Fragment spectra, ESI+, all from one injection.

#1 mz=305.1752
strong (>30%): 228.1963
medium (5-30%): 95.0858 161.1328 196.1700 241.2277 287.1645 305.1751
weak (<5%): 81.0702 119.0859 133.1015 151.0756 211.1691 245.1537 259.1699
Ion formula C18H25O4+; adduct and structure open. Some main peaks are unassigned, so the spectrum may be mixed. tR 504 s.

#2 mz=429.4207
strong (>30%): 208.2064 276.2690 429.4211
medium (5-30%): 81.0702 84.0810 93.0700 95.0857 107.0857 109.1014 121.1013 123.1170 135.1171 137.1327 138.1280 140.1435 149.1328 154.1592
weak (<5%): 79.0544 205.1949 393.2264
[M+H]+ of C29H52N2; a weak lead is CC(C)=CCNCCCCN(CC=C(C)C)CC1C(C)=CCC2C(C)(C)CCCC12C or something close to it. (p = 0.51). tR 505 s.
Possible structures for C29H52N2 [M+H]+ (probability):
- CC(C)=CCNCCCCN(CC=C(C)C)CC1C(C)=CCC2C(C)(C)CCCC12C (0.19)
- CC(C)=CCCC(C)=CCCC(C)=CCNCCCCNCC=C(C)CCC=C(C)C (in silico) (0.10)
- other (0.71)
Peak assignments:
- 429.4211 precursor
- 276.2690 C19H34N+
- 208.2064 C14H26N+
- 205.1949 C15H25+
- 154.1592 C10H20N+
- 149.1328 C11H17+
- 140.1435 C9H18N+
- 138.1280 C9H16N+
- 137.1327 C10H17+
- 135.1171 C10H15+
- 123.1170 C9H15+
- 121.1013 C9H13+
- 109.1014 C8H13+
- 107.0857 C8H11+
- 95.0857 C7H11+
- 93.0700 C7H9+
- 84.0810 C5H10N+
- 81.0702 C6H9+

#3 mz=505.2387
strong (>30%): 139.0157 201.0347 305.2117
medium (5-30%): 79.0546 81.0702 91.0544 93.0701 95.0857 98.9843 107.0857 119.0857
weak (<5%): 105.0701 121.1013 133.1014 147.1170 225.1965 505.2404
Fragments with one fitting formula: 119.0857 C9H11+, 107.0857 C8H11+, 95.0857 C7H11+, 93.0701 C7H9+, 91.0544 C7H7+, 81.0702 C6H9+, 79.0546 C6H7+. No confident formula. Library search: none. tR 506 s.

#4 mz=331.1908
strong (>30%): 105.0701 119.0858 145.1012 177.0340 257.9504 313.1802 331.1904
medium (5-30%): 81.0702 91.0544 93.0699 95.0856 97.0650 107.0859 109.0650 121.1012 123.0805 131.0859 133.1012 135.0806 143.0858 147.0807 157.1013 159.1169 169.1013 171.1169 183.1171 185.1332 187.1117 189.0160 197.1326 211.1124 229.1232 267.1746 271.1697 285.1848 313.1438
Ion formula C20H27O4+; adduct and structure open. (p = 1.00). tR 518 s.
Peak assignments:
- 331.1904 precursor
- 313.1802 C20H25O3+ (H2O lost)
- 285.1848 C19H25O2+ (CH2O2 lost)
- 271.1697 C18H23O2+ (C2H4O2 lost)
- 267.1746 C19H23O+ (CH2O2 + H2O lost)
- 229.1232 C15H17O2+
- 211.1124 C15H15O+
- 197.1326 C15H17+
- 187.1117 C13H15O+
- 185.1332 C14H17+
- 183.1171 C14H15+
- 171.1169 C13H15+
- 169.1013 C13H13+
- 159.1169 C12H15+
- 157.1013 C12H13+
- 147.0807 C10H11O+
- 145.1012 C11H13+
- 143.0858 C11H11+
- 135.0806 C9H11O+
- 133.1012 C10H13+
- 131.0859 C10H11+
- 123.0805 C8H11O+
- 121.1012 C9H13+
- 119.0858 C9H11+
- 109.0650 C7H9O+
- 107.0859 C8H11+
- 105.0701 C8H9+
- 97.0650 C6H9O+
- 95.0856 C7H11+
- 93.0699 C7H9+
- 91.0544 C7H7+
- 81.0702 C6H9+

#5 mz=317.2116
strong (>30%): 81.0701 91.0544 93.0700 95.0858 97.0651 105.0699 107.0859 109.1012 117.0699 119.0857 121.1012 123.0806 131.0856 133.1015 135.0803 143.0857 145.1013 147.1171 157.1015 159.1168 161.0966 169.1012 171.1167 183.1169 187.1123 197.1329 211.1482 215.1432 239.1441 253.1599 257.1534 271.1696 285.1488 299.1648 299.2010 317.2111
C20H29O3+; most likely C20H28O3 as [M+H]+. No structure assigned. (p = 0.71). tR 521 s.
Possible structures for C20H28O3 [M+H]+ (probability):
- hydroxyretinoate, CC(C=CC1=C(C)C(O)CCC1(C)C)=CC=CC(C)=CC(=O)O (0.16)
- CCC1OC(=O)CCCC=CCC=CCC=CC2C1CC1OC12 (0.03)
- CCC=CCC=CC=CC=CC1OC(=O)CCCC=CCC1O (0.03)
- other (0.78)
Peak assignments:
- 317.2111 precursor
- 299.2010 C20H27O2+ (H2O lost)
- 271.1696 C18H23O2+ (C2H6O lost)
- 257.1534 C17H21O2+ (C3H8O lost)
- 253.1599 C18H21O+ (C2H8O2 lost)
- 239.1441 C17H19O+ (C3H10O2 lost)
- 215.1432 C15H19O+
- 211.1482 C16H19+
- 197.1329 C15H17+
- 187.1123 C13H15O+
- 183.1169 C14H15+
- 171.1167 C13H15+
- 169.1012 C13H13+
- 161.0966 C11H13O+
- 159.1168 C12H15+
- 157.1015 C12H13+
- 147.1171 C11H15+
- 145.1013 C11H13+
- 143.0857 C11H11+
- 135.0803 C9H11O+
- 133.1015 C10H13+
- 131.0856 C10H11+
- 123.0806 C8H11O+
- 121.1012 C9H13+
- 119.0857 C9H11+
- 117.0699 C9H9+
- 109.1012 C8H13+
- 107.0859 C8H11+
- 105.0699 C8H9+
- 97.0651 C6H9O+
- 95.0858 C7H11+
- 93.0700 C7H9+
- 91.0544 C7H7+
- 81.0701 C6H9+

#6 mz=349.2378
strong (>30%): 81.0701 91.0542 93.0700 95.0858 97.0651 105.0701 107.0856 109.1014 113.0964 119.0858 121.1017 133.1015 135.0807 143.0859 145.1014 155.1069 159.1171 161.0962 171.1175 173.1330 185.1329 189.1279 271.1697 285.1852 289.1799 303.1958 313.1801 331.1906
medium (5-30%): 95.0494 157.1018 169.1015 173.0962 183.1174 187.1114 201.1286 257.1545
Ion formula C21H33O4+; adduct and structure open. (p = 1.00). tR 521 s.
Peak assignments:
- 303.1958 C19H27O3+ (C2H6O lost)
- 289.1799 C18H25O3+ (C3H8O lost)
- 285.1852 C19H25O2+ (C2H8O2 lost)
- 271.1697 C18H23O2+ (C3H10O2 lost)
- 201.1286 C14H17O+
- 189.1279 C13H17O+
- 187.1114 C13H15O+
- 185.1329 C14H17+
- 183.1174 C14H15+
- 173.1330 C13H17+
- 173.0962 C12H13O+
- 171.1175 C13H15+
- 169.1015 C13H13+
- 161.0962 C11H13O+
- 159.1171 C12H15+
- 157.1018 C12H13+
- 155.1069 C9H15O2+
- 145.1014 C11H13+
- 143.0859 C11H11+
- 135.0807 C9H11O+
- 133.1015 C10H13+
- 121.1017 C9H13+
- 119.0858 C9H11+
- 113.0964 C7H13O+
- 109.1014 C8H13+
- 107.0856 C8H11+
- 105.0701 C8H9+
- 97.0651 C6H9O+
- 95.0858 C7H11+
- 95.0494 C6H7O+
- 93.0700 C7H9+
- 91.0542 C7H7+
- 81.0701 C6H9+

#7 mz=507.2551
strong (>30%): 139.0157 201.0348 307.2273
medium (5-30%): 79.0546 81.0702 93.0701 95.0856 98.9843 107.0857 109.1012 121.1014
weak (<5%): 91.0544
Fragments with one fitting formula: 121.1014 C9H13+, 109.1012 C8H13+, 107.0857 C8H11+, 95.0856 C7H11+, 93.0701 C7H9+, 81.0702 C6H9+, 79.0546 C6H7+. No confident formula. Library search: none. tR 524 s.

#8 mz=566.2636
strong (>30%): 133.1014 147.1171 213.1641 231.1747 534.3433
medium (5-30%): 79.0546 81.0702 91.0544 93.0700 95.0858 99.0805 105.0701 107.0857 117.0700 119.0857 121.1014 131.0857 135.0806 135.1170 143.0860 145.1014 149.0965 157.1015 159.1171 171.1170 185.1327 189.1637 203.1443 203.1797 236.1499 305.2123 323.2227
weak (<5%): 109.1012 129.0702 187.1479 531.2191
Best ion formula, uncertain: C25H44NO11S+. (p = 0.75). tR 528 s.
Peak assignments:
- 323.2227 C19H31O4+
- 305.2123 C19H29O3+
- 236.1499 C10H22NO5+
- 231.1747 C16H23O+
- 213.1641 C16H21+
- 203.1797 C15H23+
- 203.1443 C14H19O+
- 189.1637 C14H21+
- 187.1479 C14H19+
- 185.1327 C14H17+
- 171.1170 C13H15+
- 159.1171 C12H15+
- 157.1015 C12H13+
- 149.0965 C10H13O+
- 147.1171 C11H15+
- 145.1014 C11H13+
- 143.0860 C11H11+
- 135.1170 C10H15+
- 135.0806 C9H11O+
- 133.1014 C10H13+
- 131.0857 C10H11+
- 129.0702 C10H9+
- 121.1014 C9H13+
- 119.0857 C9H11+
- 117.0700 C9H9+
- 109.1012 C8H13+
- 107.0857 C8H11+
- 105.0701 C8H9+
- 99.0805 C6H11O+
- 95.0858 C7H11+
- 93.0700 C7H9+
- 91.0544 C7H7+
- 81.0702 C6H9+
- 79.0546 C6H7+

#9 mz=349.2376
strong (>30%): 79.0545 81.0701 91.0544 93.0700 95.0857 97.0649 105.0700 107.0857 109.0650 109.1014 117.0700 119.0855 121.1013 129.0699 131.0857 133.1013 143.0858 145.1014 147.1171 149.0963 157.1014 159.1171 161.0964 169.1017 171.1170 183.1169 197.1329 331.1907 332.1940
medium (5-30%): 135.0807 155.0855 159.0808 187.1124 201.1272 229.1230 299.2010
C21H33O4+; most likely C21H32O4 as [M+H]+. No structure assigned. (p = 0.86). tR 529 s.
Peak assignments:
- 299.2010 C20H27O2+ (CH6O2 lost)
- 201.1272 C14H17O+
- 187.1124 C13H15O+
- 183.1169 C14H15+
- 171.1170 C13H15+
- 169.1017 C13H13+
- 161.0964 C11H13O+
- 159.1171 C12H15+
- 159.0808 C11H11O+
- 157.1014 C12H13+
- 155.0855 C12H11+
- 149.0963 C10H13O+
- 147.1171 C11H15+
- 145.1014 C11H13+
- 143.0858 C11H11+
- 135.0807 C9H11O+
- 133.1013 C10H13+
- 131.0857 C10H11+
- 129.0699 C10H9+
- 121.1013 C9H13+
- 119.0855 C9H11+
- 117.0700 C9H9+
- 109.1014 C8H13+
- 109.0650 C7H9O+
- 107.0857 C8H11+
- 105.0700 C8H9+
- 97.0649 C6H9O+
- 95.0857 C7H11+
- 93.0700 C7H9+
- 91.0544 C7H7+
- 81.0701 C6H9+
- 79.0545 C6H7+

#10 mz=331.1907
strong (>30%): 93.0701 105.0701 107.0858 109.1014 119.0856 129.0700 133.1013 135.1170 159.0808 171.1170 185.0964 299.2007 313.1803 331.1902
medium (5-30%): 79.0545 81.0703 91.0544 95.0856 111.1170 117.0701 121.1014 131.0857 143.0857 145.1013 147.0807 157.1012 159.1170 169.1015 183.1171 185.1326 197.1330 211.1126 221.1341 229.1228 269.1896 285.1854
Ion formula C20H27O4+; adduct and structure open. (p = 1.00). tR 531 s.
Peak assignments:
- 331.1902 precursor
- 313.1803 C20H25O3+ (H2O lost)
- 285.1854 C19H25O2+ (CH2O2 lost)
- 269.1896 C19H25O+ (CH2O3 lost)
- 229.1228 C15H17O2+
- 211.1126 C15H15O+
- 197.1330 C15H17+
- 185.1326 C14H17+
- 185.0964 C13H13O+
- 183.1171 C14H15+
- 171.1170 C13H15+
- 169.1015 C13H13+
- 159.1170 C12H15+
- 159.0808 C11H11O+
- 157.1012 C12H13+
- 147.0807 C10H11O+
- 145.1013 C11H13+
- 143.0857 C11H11+
- 135.1170 C10H15+
- 133.1013 C10H13+
- 131.0857 C10H11+
- 129.0700 C10H9+
- 121.1014 C9H13+
- 119.0856 C9H11+
- 117.0701 C9H9+
- 111.1170 C8H15+
- 109.1014 C8H13+
- 107.0858 C8H11+
- 105.0701 C8H9+
- 95.0856 C7H11+
- 93.0701 C7H9+
- 91.0544 C7H7+
- 81.0703 C6H9+
- 79.0545 C6H7+

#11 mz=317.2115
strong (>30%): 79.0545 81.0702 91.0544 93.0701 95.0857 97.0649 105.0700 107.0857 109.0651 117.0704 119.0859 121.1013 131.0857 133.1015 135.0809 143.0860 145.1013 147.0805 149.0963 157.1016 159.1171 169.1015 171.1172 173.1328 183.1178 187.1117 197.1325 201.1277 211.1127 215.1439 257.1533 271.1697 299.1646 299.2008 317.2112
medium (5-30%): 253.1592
C20H29O3+; most likely C20H28O3 as [M+H]+. No structure assigned. (p = 0.71). tR 534 s.
Peak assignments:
- 317.2112 precursor
- 299.2008 C20H27O2+ (H2O lost)
- 271.1697 C18H23O2+ (C2H6O lost)
- 257.1533 C17H21O2+ (C3H8O lost)
- 253.1592 C18H21O+ (C2H8O2 lost)
- 215.1439 C15H19O+
- 201.1277 C14H17O+
- 197.1325 C15H17+
- 187.1117 C13H15O+
- 183.1178 C14H15+
- 173.1328 C13H17+
- 171.1172 C13H15+
- 169.1015 C13H13+
- 159.1171 C12H15+
- 157.1016 C12H13+
- 149.0963 C10H13O+
- 147.0805 C10H11O+
- 145.1013 C11H13+
- 143.0860 C11H11+
- 135.0809 C9H11O+
- 133.1015 C10H13+
- 131.0857 C10H11+
- 121.1013 C9H13+
- 119.0859 C9H11+
- 117.0704 C9H9+
- 109.0651 C7H9O+
- 107.0857 C8H11+
- 105.0700 C8H9+
- 97.0649 C6H9O+
- 95.0857 C7H11+
- 93.0701 C7H9+
- 91.0544 C7H7+
- 81.0702 C6H9+
- 79.0545 C6H7+

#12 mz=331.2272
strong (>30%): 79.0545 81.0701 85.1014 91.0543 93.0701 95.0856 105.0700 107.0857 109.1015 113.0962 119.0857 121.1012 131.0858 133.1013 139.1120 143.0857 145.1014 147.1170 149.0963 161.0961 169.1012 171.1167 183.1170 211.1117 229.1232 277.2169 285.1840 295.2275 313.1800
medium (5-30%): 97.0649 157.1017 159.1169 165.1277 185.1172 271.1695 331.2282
Ion formula C21H31O3+; adduct and structure open. (p = 1.00). tR 535 s.
Peak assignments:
- 331.2282 precursor
- 277.2169 C18H29O2+ (C3H2O lost)
- 271.1695 C18H23O2+ (C3H8O lost)
- 229.1232 C15H17O2+
- 185.1172 C10H17O3+
- 183.1170 C14H15+
- 171.1167 C13H15+
- 169.1012 C13H13+
- 165.1277 C11H17O+
- 161.0961 C11H13O+
- 159.1169 C12H15+
- 157.1017 C12H13+
- 149.0963 C10H13O+
- 147.1170 C11H15+
- 145.1014 C11H13+
- 143.0857 C11H11+
- 139.1120 C9H15O+
- 133.1013 C10H13+
- 131.0858 C10H11+
- 121.1012 C9H13+
- 119.0857 C9H11+
- 113.0962 C7H13O+
- 109.1015 C8H13+
- 107.0857 C8H11+
- 105.0700 C8H9+
- 97.0649 C6H9O+
- 95.0856 C7H11+
- 93.0701 C7H9+
- 91.0543 C7H7+
- 85.1014 C6H13+
- 81.0701 C6H9+
- 79.0545 C6H7+

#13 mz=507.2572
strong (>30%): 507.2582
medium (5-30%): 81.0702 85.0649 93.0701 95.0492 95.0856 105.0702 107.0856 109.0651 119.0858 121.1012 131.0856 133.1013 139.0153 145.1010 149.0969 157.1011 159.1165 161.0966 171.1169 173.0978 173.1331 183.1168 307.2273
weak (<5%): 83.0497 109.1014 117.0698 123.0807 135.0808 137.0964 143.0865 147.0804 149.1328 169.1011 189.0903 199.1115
Tentatively the lipid MGMG 16:4 (C25H40O9, [M+Na]+). Another ion of the same compound would help confirm this. (p = 0.52). tR 541 s.
Peak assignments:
- 507.2582 precursor
- 307.2273 C19H31O3+
- 199.1115 C14H15O+
- 189.0903 C12H13O2+
- 183.1168 C14H15+
- 173.1331 C13H17+
- 171.1169 C13H15+
- 169.1011 C13H13+
- 161.0966 C11H13O+
- 159.1165 C12H15+
- 157.1011 C12H13+
- 149.1328 C11H17+
- 149.0969 C10H13O+
- 147.0804 C10H11O+
- 145.1010 C11H13+
- 143.0865 C11H11+
- 137.0964 C9H13O+
- 135.0808 C9H11O+
- 133.1013 C10H13+
- 131.0856 C10H11+
- 123.0807 C8H11O+
- 121.1012 C9H13+
- 119.0858 C9H11+
- 117.0698 C9H9+
- 109.1014 C8H13+
- 109.0651 C7H9O+
- 107.0856 C8H11+
- 105.0702 C8H9+
- 95.0856 C7H11+
- 95.0492 C6H7O+
- 93.0701 C7H9+
- 85.0649 C5H9O+
- 83.0497 C5H7O+
- 81.0702 C6H9+

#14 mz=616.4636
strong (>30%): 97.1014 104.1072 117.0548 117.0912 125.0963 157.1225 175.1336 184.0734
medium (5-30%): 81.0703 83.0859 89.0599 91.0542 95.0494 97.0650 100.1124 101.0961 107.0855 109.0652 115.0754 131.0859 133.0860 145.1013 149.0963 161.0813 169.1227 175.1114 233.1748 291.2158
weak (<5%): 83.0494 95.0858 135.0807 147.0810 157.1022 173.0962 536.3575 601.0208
Fragments with one fitting formula: 169.1227 C10H17O2+, 161.0813 C7H13O4+, 157.1225 C9H17O2+, 149.0963 C10H13O+, 145.1013 C11H13+, 133.0860 C6H13O3+, 131.0859 C10H11+, 125.0963 C8H13O+, 117.0912 C6H13O2+, 117.0548 C5H9O3+, 115.0754 C6H11O2+, 109.0652 C7H9O+, 107.0855 C8H11+, 104.1072 C5H14NO+, 101.0961 C6H13O+, 100.1124 C6H14N+, 97.1014 C7H13+, 97.0650 C6H9O+, 95.0494 C6H7O+, 91.0542 C7H7+, 89.0599 C4H9O2+, 83.0859 C6H11+, 81.0703 C6H9+. No confident formula. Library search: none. tR 543 s.

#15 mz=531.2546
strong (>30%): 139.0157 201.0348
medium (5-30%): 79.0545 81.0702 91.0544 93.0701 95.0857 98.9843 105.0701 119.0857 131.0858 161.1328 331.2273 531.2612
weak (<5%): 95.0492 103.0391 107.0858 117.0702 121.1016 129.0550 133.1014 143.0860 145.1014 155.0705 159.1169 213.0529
Fragments with one fitting formula: 161.1328 C12H17+, 131.0858 C10H11+, 119.0857 C9H11+, 105.0701 C8H9+, 95.0857 C7H11+, 93.0701 C7H9+, 91.0544 C7H7+, 81.0702 C6H9+, 79.0545 C6H7+. Ranked ion formulas (unconfirmed): C26H44O7PS+ 0.10. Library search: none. tR 543 s.

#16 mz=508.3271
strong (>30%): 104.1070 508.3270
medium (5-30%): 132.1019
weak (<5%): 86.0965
[M+H]+ of C28H45NO7; probably CCC=CCC=CCC=CCC=CCC=CCC(=O)OCC(O)COC(OCC[N+](C)(C)C)C(=O)[O-] or a near isomer. (p = 0.71). tR 554 s.
Possible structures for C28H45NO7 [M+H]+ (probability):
- CCC=CCC=CCC=CCC=CCC=CCC(=O)OCC(O)COC(OCC[N+](C)(C)C)C(=O)[O-] (0.71)
- other (0.29)
Peak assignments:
- 508.3270 precursor
- 132.1019 C6H14NO2+
- 104.1070 C5H14NO+
- 86.0965 C5H12N+

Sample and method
Source given for the study: Ocean Environmental Samples
Instrument: Q Exactive
Method: Q Exactive
Project: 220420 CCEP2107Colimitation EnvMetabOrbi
Keywords: Ocean
